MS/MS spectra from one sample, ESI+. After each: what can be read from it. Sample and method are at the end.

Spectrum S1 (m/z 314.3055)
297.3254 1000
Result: Ion formula C19H40NO2+; adduct and structure open. A better scan would help confirm this. Much of the strong signal is not assigned to this ion. RT = 585 s

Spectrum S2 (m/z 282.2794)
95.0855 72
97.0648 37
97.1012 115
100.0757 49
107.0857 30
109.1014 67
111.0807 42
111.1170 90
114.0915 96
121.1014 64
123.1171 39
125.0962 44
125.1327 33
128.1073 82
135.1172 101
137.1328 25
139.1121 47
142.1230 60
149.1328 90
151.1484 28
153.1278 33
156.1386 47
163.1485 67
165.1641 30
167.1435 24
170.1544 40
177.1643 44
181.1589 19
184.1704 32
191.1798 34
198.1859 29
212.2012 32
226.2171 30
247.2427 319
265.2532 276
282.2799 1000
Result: Tentatively the lipid FA 18:1 amide (C18H35NO, [M+H]+). RT = 590 s.
Fragment ions: 95.0855 C7H11+ | 97.0648 C6H9O+ | 97.1012 C7H13+ | 100.0757 C5H10NO+ | 107.0857 C8H11+ | 109.1014 C8H13+ | 111.0807 C7H11O+ | 111.1170 C8H15+ | 114.0915 C6H12NO+ | 121.1014 C9H13+ | 123.1171 C9H15+ | 125.0962 C8H13O+ | 125.1327 C9H17+ | 128.1073 C7H14NO+ | 135.1172 C10H15+ | 137.1328 C10H17+ | 139.1121 C9H15O+ | 142.1230 C8H16NO+ | 149.1328 C11H17+ | 151.1484 C11H19+ | 153.1278 C10H17O+ | 156.1386 C9H18NO+ | 165.1641 C12H21+ | 167.1435 C11H19O+ | 170.1544 C10H20NO+ | 181.1589 C12H21O+ | 184.1704 C11H22NO+ (C7H14 lost) | 198.1859 C12H24NO+ (C6H12 lost) | 212.2012 C13H26NO+ (C5H10 lost) | 226.2171 C14H28NO+ (C4H8 lost) | 247.2427 C18H31+ (H2O + NH3 lost) | 265.2532 C18H33O+ (NH3 lost) | 282.2799 C18H36NO+ (precursor)

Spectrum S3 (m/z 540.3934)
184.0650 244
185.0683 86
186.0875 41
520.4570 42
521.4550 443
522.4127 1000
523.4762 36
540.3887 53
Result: Ion formula C27H57NO7P+; adduct and structure open. The selected precursor is its M+2 isotope peak. RT = 598 s

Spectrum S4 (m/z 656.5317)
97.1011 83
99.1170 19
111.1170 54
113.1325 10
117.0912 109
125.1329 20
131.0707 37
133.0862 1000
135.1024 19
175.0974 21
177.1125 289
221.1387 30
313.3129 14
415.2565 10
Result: [M+NH4]+ of C34H70O10; a weak lead is CCCCCCCCCCCCCCCCOCCOCCOCCOCCOCCOCCOCCOCCOCCO or something close to it. Likely class: Organooxygen compounds. RT = 604 s.
Chance of each structure for C34H70O10 [M+NH4]+: CCCCCCCCCCCCCCCCOCCOCCOCCOCCOCCOCCOCCOCCOCCO, p=63% | other, p=37%
Fragment ions: 97.1011 C7H13+ | 111.1170 C8H15+ | 117.0912 C6H13O2+

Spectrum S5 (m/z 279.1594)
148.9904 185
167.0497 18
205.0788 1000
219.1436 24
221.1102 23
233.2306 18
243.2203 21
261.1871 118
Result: Ion C16H23O4+, likely [M+H]+ of C16H22O4; structure open. Much of the strong signal is not assigned to this ion. RT = 612 s

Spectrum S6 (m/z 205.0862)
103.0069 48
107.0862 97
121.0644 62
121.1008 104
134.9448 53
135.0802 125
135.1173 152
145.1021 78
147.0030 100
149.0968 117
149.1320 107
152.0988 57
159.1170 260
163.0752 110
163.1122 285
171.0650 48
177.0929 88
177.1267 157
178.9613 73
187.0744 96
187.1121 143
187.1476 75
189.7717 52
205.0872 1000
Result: Tentative composition C12H13O3+. A better scan would help confirm this. RT = 616 s

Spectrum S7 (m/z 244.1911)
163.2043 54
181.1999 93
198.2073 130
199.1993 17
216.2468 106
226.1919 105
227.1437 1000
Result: Ion formula C13H26NO3+; adduct and structure open. A better scan would help confirm this. Much of the strong signal is not assigned to this ion. RT = 619 s

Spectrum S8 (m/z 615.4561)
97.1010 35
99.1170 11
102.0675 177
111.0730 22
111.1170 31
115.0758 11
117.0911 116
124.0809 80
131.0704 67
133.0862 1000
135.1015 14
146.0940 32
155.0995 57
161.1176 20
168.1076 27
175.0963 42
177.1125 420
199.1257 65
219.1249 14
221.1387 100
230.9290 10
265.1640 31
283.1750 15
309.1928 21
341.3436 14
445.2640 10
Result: By mass alone: 133.0862 C6H13O3+, 131.0704 C6H11O3+, 117.0911 C6H13O2+. Formula: undetermined. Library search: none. RT = 620 s

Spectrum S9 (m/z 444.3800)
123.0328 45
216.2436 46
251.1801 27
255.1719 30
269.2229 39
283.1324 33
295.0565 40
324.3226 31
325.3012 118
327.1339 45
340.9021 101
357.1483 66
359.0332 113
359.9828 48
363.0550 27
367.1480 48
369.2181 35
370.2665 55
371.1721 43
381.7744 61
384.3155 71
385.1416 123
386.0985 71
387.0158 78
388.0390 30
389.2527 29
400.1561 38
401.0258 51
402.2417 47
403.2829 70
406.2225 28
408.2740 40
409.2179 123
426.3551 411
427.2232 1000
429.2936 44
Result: Reads as siloxane background ion. A better scan would help confirm this. RT = 622 s

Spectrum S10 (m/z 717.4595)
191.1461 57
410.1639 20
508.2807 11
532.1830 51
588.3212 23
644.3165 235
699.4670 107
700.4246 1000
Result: Tentative composition C42H61N4O6+. A better scan would help confirm this. RT = 632 s

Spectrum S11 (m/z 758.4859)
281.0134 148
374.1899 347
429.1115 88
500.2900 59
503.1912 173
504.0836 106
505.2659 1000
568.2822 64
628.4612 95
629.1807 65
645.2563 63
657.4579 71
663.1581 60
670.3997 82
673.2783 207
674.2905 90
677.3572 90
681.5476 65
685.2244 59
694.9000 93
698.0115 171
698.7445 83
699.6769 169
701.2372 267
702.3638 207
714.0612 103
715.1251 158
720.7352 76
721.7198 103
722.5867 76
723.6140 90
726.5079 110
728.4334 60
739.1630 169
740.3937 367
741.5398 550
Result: Tentative composition C44H64N5O6+. This ion alone may not settle the call. RT = 636 s

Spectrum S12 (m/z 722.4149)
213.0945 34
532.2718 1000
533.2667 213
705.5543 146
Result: Tentatively Antioxidant TH-1790, Cc1cc(C(C)(C)C)c(O)c(C)c1Cn1c(=O)n(Cc2c(C)cc(C(C)(C)C)c(O)c2C)c(=O)n(Cc2c(C)cc(C(C)(C)C)c(O)c2C)c1=O (C42H57N3O6, [M+Na]+). Likely class: Benzene and substituted derivatives. A better scan would help confirm this. RT = 637 s.
Chance of each structure for C42H57N3O6 [M+Na]+: Antioxidant TH-1790, Cc1cc(C(C)(C)C)c(O)c(C)c1Cn1c(=O)n(Cc2c(C)cc(C(C)(C)C)c(O)c2C)c(=O)n(Cc2c(C)cc(C(C)(C)C)c(O)c2C)c1=O, p=53% | CCc1cc(Cn2c(=O)n(Cc3cc(CC)c(O)c(C(C)(C)C)c3)c(=O)n(Cc3cc(CC)c(O)c(C(C)(C)C)c3)c2=O)cc(C(C)(C)C)c1O, p=3% | CC(C)c1cc(Cn2c(=O)n(Cc3cc(C(C)C)c(O)c(C(C)C)c3)c(=O)n(Cc3cc(C(C)C)c(O)c(C(C)C)c3)c2=O)cc(C(C)C)c1O, p=3% | other, p=41%
Fragment ions: 532.2718 C32H38NO6+

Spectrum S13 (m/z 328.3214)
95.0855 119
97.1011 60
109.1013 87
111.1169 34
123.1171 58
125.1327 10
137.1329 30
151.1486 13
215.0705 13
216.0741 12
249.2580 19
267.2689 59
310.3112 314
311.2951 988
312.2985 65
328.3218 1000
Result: [M+H]+ of C20H41NO2; probably NAE 18:0, CCCCCCCCCCCCCCCCCC(=O)NCCO or a near isomer. Likely class: Organonitrogen compounds. RT = 641 s.
Chance of each structure for C20H41NO2 [M+H]+: NAE 18:0, CCCCCCCCCCCCCCCCCC(=O)NCCO, p=70% | other, p=30%
Fragment ions: 95.0855 C7H11+ | 97.1011 C7H13+ | 109.1013 C8H13+ | 123.1171 C9H15+ | 267.2689 C18H35O+ (C2H7NO lost) | 310.3112 C20H40NO+ (H2O lost) | 311.2951 C20H39O2+ (NH3 lost) | 328.3218 C20H42NO2+ (precursor)

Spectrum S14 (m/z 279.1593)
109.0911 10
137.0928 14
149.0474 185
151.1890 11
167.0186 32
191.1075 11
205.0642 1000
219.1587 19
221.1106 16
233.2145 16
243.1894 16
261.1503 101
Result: Ion formula C16H23O4+; adduct and structure open. A better scan would help confirm this. Much of the strong signal is not assigned to this ion. RT = 650 s

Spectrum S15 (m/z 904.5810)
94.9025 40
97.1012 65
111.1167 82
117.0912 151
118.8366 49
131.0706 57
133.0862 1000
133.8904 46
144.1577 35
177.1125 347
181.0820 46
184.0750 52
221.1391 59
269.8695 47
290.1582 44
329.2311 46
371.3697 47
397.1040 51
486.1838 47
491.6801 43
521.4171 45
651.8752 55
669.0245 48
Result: By mass alone: 133.0862 C6H13O3+, 131.0706 C6H11O3+, 117.0912 C6H13O2+, 111.1167 C8H15+, 97.1012 C7H13+. Formula: undetermined. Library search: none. RT = 657 s

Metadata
Organism or sample type: Homo sapiens
Mass spectrometer: LTQ Velos ETD
Preparation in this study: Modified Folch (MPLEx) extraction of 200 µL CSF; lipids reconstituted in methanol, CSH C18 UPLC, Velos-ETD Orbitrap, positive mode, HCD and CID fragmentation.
Sample: method: lipidomics LC-MS/MS positive mode; clinical group: reference population (no known metabolic disease); material: cerebrospinal fluid
Dataset: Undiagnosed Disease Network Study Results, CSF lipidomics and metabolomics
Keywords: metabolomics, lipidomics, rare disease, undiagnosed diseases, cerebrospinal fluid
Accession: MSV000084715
